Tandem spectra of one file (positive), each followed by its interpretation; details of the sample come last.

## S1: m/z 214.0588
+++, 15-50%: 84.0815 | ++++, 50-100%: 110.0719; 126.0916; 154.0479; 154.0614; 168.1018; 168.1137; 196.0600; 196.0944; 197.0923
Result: Unknown. Retention 0.3 min.

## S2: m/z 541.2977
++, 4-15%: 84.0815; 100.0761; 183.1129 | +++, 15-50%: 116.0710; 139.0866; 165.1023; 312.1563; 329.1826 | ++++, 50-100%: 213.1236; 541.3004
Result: Small ions: 116.0710 C5H10NO2+, 100.0761 C5H10NO+, 84.0815 C5H10N+. Retention 2.2 min.

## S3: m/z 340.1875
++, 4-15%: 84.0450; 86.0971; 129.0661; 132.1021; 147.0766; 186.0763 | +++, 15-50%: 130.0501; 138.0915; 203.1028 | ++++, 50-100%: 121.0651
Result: Ranked ion formulas (unconfirmed): C16H26N3O5+, score 0.47. Small ions: 147.0766 C5H11N2O3+, 130.0501 C5H8NO3+, 129.0661 C5H9N2O2+, 121.0651 C8H9O+, 86.0971 C5H12N+, 84.0450 C4H6NO+. Retention 0.5 min.

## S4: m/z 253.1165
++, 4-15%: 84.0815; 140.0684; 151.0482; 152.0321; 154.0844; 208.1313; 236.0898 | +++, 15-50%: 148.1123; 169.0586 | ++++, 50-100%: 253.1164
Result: Ion formula C10H18N2NaO4+; adduct and structure open. (p = 0.94). Retention 1.8 min.
Assigned peaks: 84.0815 C5H10N+ (loss of C5H8NNaO4); 140.0684 C5H11NNaO2+ (loss of C5H7NO2); 151.0482 C5H8N2NaO2+ (loss of C5H10O2); 152.0321 C5H7NNaO3+ (loss of C5H11NO); 154.0844 C6H13NNaO2+ (loss of C4H5NO2); 169.0586 C5H10N2NaO3+ (loss of C5H8O); 236.0898 C10H15NNaO4+ (loss of NH3); 253.1164 precursor

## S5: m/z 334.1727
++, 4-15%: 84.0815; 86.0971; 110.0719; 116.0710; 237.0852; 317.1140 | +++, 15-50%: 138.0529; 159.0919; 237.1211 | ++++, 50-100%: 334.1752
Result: Small ions: 116.0710 C5H10NO2+, 86.0971 C5H12N+, 84.0815 C5H10N+. Possible markers: 86.0971 (leucine or isoleucine immonium), 84.0815 (lysine or pipecolate immonium). Retention 2.1 min.

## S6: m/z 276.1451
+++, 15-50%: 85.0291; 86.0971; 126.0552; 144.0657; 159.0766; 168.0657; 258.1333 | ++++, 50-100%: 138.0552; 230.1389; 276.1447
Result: Tentative composition C12H22NO6+. This scan alone may not settle the call. (p = 0.90). Retention 0.5 min.
Chance of each structure for C12H23NO7 [M+H-H2O]+: CC(C)CC(NC(C=O)C(O)C(O)C(O)CO)C(=O)O, p=0.20; CC(C)CC(NCC(=O)C(O)C(O)C(O)CO)C(=O)O, p=0.05; other, p=0.75
Assigned peaks: 85.0291 C4H5O2+ (loss of C8H17NO4); 86.0971 C5H12N+ (loss of C7H10O6); 126.0552 C6H8NO2+ (loss of C6H14O4); 138.0552 C7H8NO2+ (loss of C5H14O4); 144.0657 C6H10NO3+ (loss of C6H12O3); 230.1389 C11H20NO4+ (loss of CH2O2); 258.1333 C12H20NO5+ (loss of H2O); 276.1447 precursor

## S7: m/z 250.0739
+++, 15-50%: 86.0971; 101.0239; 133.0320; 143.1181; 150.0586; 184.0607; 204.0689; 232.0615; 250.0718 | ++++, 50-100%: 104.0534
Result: Likely N-succinyl methionine, CSCCC(NC(=O)CCC(=O)O)C(=O)O (C9H15NO5S, [M+H]+). (p = 0.72). Retention 2.4 min.
Chance of each structure for C9H15NO5S [M+H]+: N-succinyl methionine, CSCCC(NC(=O)CCC(=O)O)C(=O)O, p=0.72; other, p=0.28
Assigned peaks: 86.0971 C5H12N+ (loss of C4H4O5S); 101.0239 C4H5O3+ (*C(=O)CCC(=O)O); 104.0534 C4H10NS+ (loss of C5H6O5); 133.0320 C5H9O2S+ (*C(CCSC)C(=O)O); 150.0586 C5H12NO2S+ (*NC(CCSC)C(=O)O); 184.0607 C8H10NO4+ (loss of CH6OS); 204.0689 C8H14NO3S+ (loss of CH2O2)

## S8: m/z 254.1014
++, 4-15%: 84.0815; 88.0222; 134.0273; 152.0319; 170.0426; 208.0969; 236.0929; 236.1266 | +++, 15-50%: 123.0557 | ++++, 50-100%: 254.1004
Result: Losses from the precursor: CH2O2 to 208.0969. Small ions: 123.0557 C6H7N2O+, 84.0815 C5H10N+. Possible markers: 84.0815 (lysine or pipecolate immonium). Retention 2.5 min.

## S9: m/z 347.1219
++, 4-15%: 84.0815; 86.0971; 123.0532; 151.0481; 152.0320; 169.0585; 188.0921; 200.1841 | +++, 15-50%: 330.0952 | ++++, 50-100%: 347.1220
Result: Tentative composition C15H20N2NaO6+. (p = 0.68). Retention 2.8 min.
Assigned peaks: 84.0815 C5H10N+; 86.0971 C5H12N+; 123.0532 C4H8N2NaO+; 151.0481 C5H8N2NaO2+ (loss of C10H12O4); 152.0320 C5H7NNaO3+ (loss of C10H13NO3); 169.0585 C5H10N2NaO3+ (loss of C10H10O3); 188.0921 C8H14NO4+ (loss of C7H6NNaO2); 330.0952 C15H17NNaO6+ (loss of NH3); 347.1220 precursor

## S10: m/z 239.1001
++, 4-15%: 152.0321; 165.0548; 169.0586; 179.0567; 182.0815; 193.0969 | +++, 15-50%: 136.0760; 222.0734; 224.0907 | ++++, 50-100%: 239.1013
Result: Ion formula C9H16N2NaO4+; adduct and structure open. (p = 1.00). Retention 0.6 min.
Assigned peaks: 136.0760 C8H10NO+ (loss of CH6NNaO3); 152.0321 C5H7NNaO3+ (loss of C4H9NO); 165.0548 C9H9O3+ (loss of H7N2NaO); 169.0586 C5H10N2NaO3+ (loss of C4H6O); 182.0815 C9H12NO3+ (loss of H4NNaO); 222.0734 C9H13NNaO4+ (loss of NH3); 239.1013 precursor

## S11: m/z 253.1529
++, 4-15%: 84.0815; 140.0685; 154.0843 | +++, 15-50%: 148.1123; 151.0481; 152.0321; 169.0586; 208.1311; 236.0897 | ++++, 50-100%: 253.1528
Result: Ion C11H22N2NaO3+, likely [M+Na]+ of C11H22N2O3; structure open. Another ion of the same compound would help confirm this. (p = 0.87). Retention 1.8 min.
Assigned peaks: 84.0815 C5H10N+ (loss of C6H12NNaO3); 140.0685 C5H11NNaO2+ (loss of C6H11NO); 148.1123 C10H14N+ (loss of CH8NNaO3); 151.0481 C5H8N2NaO2+ (loss of C6H14O); 152.0321 C5H7NNaO3+ (loss of C6H15N); 154.0843 C6H13NNaO2+ (loss of C5H9NO); 169.0586 C5H10N2NaO3+ (loss of C6H12); 208.1311 C10H19NNaO2+ (loss of CH3NO); 253.1528 precursor

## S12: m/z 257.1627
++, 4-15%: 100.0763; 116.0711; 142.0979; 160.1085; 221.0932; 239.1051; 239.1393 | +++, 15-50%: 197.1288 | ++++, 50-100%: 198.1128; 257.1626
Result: Small ions: 116.0711 C5H10NO2+, 100.0763 C5H10NO+. Retention 1.3 min.

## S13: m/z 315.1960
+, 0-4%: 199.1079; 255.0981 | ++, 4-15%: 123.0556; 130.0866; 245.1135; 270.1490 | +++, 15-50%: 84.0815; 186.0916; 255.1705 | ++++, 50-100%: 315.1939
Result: Small ions: 123.0556 C6H7N2O+, 84.0815 C5H10N+. Possible markers: 84.0815 (lysine or pipecolate immonium). Retention 0.6 min.

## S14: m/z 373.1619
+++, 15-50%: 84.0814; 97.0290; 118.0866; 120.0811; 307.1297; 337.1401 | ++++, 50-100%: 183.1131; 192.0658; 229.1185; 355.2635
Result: Tentative composition C16H25N2O8+. (p = 0.80). Retention 1.1 min.
Assigned peaks: 84.0814 C5H10N+; 97.0290 C5H5O2+; 118.0866 C5H12NO2+; 120.0811 C8H10N+; 183.1131 C9H15N2O2+ (loss of C7H10O6); 192.0658 C10H10NO3+ (loss of C6H15NO5); 229.1185 C10H17N2O4+ (loss of C6H8O4); 307.1297 C15H19N2O5+ (loss of CH6O3); 337.1401 C16H21N2O6+ (loss of 2 H2O)

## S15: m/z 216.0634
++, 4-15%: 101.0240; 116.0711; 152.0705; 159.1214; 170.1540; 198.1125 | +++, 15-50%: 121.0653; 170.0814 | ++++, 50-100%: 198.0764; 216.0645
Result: Tentative composition C10H11NNaO3+. Another ion of the same compound would help confirm this. Retention 1.6 min.

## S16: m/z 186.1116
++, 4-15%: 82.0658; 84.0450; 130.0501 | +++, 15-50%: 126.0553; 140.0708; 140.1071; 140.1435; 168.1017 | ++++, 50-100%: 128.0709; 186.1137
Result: Ion C9H16NO3+, likely [M+H]+ of C9H15NO3; structure open. (p = 0.80). Retention 0.4 min.
Chance of each structure for C9H15NO3 [M+H]+: CC(=O)CCN1CCCC1C(=O)O (in silico), p=0.13; CC(=O)CC(C)NC1CCOC1=O (in silico), p=0.06; other, p=0.81
Assigned peaks: 82.0658 C5H8N+ (loss of C4H8O3); 84.0450 C4H6NO+ (loss of C5H10O2); 126.0553 C6H8NO2+ (loss of C3H8O); 128.0709 C6H10NO2+ (loss of C3H6O); 130.0501 C5H8NO3+ (loss of C4H8); 140.0708 C7H10NO2+ (loss of C2H6O); 140.1071 C8H14NO+ (loss of CH2O2); 168.1017 C9H14NO2+ (loss of H2O); 186.1137 precursor

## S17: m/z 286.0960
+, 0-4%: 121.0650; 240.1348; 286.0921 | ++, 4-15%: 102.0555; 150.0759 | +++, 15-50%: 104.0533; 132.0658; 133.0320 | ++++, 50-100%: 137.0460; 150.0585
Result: Small ions: 132.0658 C5H10NO3+, 102.0555 C4H8NO2+. Retention 0.4 min.

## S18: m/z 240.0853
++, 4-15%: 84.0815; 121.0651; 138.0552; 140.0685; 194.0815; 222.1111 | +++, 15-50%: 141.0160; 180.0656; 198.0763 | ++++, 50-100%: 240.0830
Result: Ranked ion formulas (unconfirmed): C9H15NNaO5+, score 0.12. Small ions: 121.0651 C8H9O+, 84.0815 C5H10N+. Possible markers: 84.0815 (lysine or pipecolate immonium). Retention 2.3 min.

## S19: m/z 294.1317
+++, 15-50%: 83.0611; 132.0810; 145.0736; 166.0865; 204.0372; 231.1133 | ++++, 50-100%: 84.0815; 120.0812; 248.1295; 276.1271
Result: Small ions: 132.0810 C9H10N+, 120.0812 C8H10N+, 84.0815 C5H10N+, 83.0611 C4H7N2+. Possible markers: 120.0812 (phenylalanine immonium), 84.0815 (lysine or pipecolate immonium). Retention 2.0 min.

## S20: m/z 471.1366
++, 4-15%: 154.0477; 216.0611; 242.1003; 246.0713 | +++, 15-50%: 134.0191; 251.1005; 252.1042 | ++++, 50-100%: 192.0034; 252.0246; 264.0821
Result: Ranked ion formulas (unconfirmed): C18H23N4O11+, score 0.26. Retention 1.3 min.

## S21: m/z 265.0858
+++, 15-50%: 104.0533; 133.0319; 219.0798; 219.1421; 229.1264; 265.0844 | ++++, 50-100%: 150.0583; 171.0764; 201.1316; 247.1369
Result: Ion C9H17N2O5S+, likely [M+H]+ of C9H16N2O5S; structure open. Retention 0.6 min.

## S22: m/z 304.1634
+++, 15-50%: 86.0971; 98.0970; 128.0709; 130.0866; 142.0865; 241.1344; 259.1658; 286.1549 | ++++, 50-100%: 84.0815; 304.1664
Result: Small ions: 130.0866 C6H12NO2+, 98.0970 C6H12N+, 86.0971 C5H12N+, 84.0815 C5H10N+. Possible markers: 86.0971 (leucine or isoleucine immonium), 84.0815 (lysine or pipecolate immonium). Retention 1.5 min.

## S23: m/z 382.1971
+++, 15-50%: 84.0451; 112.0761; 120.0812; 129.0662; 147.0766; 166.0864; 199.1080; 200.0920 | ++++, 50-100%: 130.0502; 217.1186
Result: Ranked ion formulas (unconfirmed): C18H28N3O6+, score 0.42. Small ions: 147.0766 C5H11N2O3+, 130.0502 C5H8NO3+, 129.0662 C5H9N2O2+, 120.0812 C8H10N+, 112.0761 C6H10NO+, 84.0451 C4H6NO+. Possible markers: 120.0812 (phenylalanine immonium), 84.0451 (glutamate or glutamine fragment). Retention 0.8 min.

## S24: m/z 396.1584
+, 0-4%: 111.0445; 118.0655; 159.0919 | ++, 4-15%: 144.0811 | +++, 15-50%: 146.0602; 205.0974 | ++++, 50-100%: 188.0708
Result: Ranked ion formulas (unconfirmed): C18H26N3O5S+, score 0.50. If right, neutral C18H25N3O5S, [M+H]+. Assuming C18H26N3O5S+: fragment formulas: 205.0974 C11H13N2O2+, 188.0708 C11H10NO2+, 146.0602 C9H8NO+, 144.0811 C10H10N+. Retention 2.1 min.

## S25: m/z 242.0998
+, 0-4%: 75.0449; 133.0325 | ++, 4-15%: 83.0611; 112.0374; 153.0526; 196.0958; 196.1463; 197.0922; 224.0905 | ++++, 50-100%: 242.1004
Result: Tentative composition C9H17NNaO5+. (p = 0.66). Retention 0.9 min.
Chance of each structure for C9H17NO5 [M+Na]+: pantothenic acid, CC(C)(CO)C(O)C(=O)NCCC(=O)O, p=0.26; other, p=0.74
Assigned peaks: 75.0449 C3H7O2+ (loss of C6H10NNaO3); 112.0374 C3H7NNaO2+ (loss of C6H10O3); 153.0526 C6H10NaO3+ (loss of C3H7NO2); 196.0958 C8H15NNaO3+ (loss of CH2O2); 224.0905 C9H15NNaO4+ (loss of H2O); 242.1004 precursor

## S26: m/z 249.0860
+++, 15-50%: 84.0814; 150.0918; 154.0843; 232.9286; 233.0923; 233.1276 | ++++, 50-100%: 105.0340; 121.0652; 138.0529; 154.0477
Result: Small ions: 150.0918 C9H12NO+, 121.0652 C8H9O+, 84.0814 C5H10N+. Possible markers: 84.0814 (lysine or pipecolate immonium). Retention 1.7 min.

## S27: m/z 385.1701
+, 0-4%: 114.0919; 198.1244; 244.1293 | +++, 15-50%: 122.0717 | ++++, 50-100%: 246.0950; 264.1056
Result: Ranked ion formulas (unconfirmed): C20H25N4O2S+, score 0.58. If right, neutral C20H24N4O2S, [M+H]+. Assuming C20H25N4O2S+: main product ions: 264.1056 C14H18NO2S+, 246.0950 C14H16NOS+, 122.0717 C6H8N3+. Retention 1.6 min.

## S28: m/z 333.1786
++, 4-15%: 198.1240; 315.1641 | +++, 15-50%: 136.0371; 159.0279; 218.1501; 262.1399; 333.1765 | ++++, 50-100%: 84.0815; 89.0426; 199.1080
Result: Small ions: 84.0815 C5H10N+. Possible markers: 84.0815 (lysine or pipecolate immonium). Retention 0.4 min.

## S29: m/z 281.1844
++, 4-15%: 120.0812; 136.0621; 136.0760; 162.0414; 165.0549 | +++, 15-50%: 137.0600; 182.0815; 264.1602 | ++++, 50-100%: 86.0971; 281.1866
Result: Ion C15H25N2O3+, likely [M+H]+ of C15H24N2O3; structure open. Likely class: Phenols. (p = 0.88). Retention 2.5 min.
Chance of each structure for C15H24N2O3 [M+H]+: COc1cc(CCC(=O)NCCCCCN)ccc1O (in silico), p=0.21; other, p=0.79
Assigned peaks: 86.0971 C5H12N+ (loss of C10H13NO3); 120.0812 C8H10N+ (loss of C7H15NO3); 136.0760 C8H10NO+ (loss of C7H15NO2); 137.0600 C8H9O2+ (loss of C7H16N2O); 165.0549 C9H9O3+ (loss of C6H16N2); 182.0815 C9H12NO3+ (loss of C6H13N); 264.1602 C15H22NO3+ (loss of NH3); 281.1866 precursor

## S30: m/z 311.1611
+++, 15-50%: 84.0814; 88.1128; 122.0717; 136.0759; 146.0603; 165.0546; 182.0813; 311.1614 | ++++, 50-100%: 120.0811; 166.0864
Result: Ion C15H23N2O5+, likely [M+H]+ of C15H22N2O5; structure open. (p = 0.72). Retention 0.9 min.
Chance of each structure for C15H22N2O5 [M+H]+: NCCCCC(NC(Cc1ccc(O)cc1)C(=O)O)C(=O)O, p=0.40; NC(CCCCNC(Cc1ccc(O)cc1)C(=O)O)C(=O)O, p=0.20; other, p=0.40
Assigned peaks: 84.0814 C5H10N+; 88.1128 C5H14N+; 120.0811 C8H10N+ (loss of C7H13NO5); 136.0759 C8H10NO+ (loss of C7H13NO4); 146.0603 C9H8NO+ (loss of C6H15NO4); 165.0546 C9H9O3+ (loss of C6H14N2O2); 166.0864 C9H12NO2+ (loss of C6H11NO3); 182.0813 C9H12NO3+ (loss of C6H11NO2); 311.1614 precursor

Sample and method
Organism: Mus musculus
MS platform: Q Exactive
Preparation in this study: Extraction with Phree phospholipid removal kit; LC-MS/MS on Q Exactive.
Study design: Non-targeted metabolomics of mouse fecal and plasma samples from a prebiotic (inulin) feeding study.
Treatment: inulin prebiotic
Material: feces
Extract: Phree phospholipid removal kit
Project: Plasma and Fecal Samples
